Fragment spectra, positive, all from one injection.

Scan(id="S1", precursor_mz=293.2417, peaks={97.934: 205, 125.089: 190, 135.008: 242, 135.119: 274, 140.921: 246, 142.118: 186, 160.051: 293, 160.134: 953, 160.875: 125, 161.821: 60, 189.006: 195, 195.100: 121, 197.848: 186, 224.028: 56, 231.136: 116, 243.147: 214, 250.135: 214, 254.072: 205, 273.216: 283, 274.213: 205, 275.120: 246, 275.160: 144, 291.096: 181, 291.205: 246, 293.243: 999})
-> [M+H]+ of C14H32N2O4; best candidate, uncertain: Edetol, CC(O)CN(CCN(CC(C)O)CC(C)O)CC(C)O. Much of the strong signal is not assigned to this ion. RT 5.2 min.

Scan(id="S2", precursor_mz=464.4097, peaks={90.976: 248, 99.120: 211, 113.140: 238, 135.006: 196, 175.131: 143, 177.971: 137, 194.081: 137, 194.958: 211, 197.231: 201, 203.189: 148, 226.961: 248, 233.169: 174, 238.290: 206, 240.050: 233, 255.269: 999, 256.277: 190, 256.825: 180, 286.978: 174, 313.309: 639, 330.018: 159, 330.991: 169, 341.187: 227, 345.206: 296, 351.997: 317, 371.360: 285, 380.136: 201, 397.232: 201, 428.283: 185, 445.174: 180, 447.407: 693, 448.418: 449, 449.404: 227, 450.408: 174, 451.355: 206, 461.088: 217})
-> Best ion formula, uncertain: C29H54NO3+. RT 8.9 min.

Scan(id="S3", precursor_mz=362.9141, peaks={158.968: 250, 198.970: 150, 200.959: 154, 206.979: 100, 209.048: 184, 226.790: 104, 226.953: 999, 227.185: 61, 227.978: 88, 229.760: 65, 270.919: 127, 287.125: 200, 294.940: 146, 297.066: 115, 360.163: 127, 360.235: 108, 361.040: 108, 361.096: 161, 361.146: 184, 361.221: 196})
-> Reads as inorganic or metal-containing ion. This scan alone may not settle the call. Confidence 0.77. RT 9.0 min.

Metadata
Organism: Homo sapiens
MS platform: maXis
Preparation in this study: Moist swabs (50% ethanol), extracted in ethanol-water (1:1); reverse-phase C18 LC, ESI positive, Bruker maXis Impact MS/MS.
Sample: extract: ethanol-water (1:1); material: skin swab; clinical group: healthy; method: electrospray ionization (positive), C18 reverse phase, maXis Impact
Project: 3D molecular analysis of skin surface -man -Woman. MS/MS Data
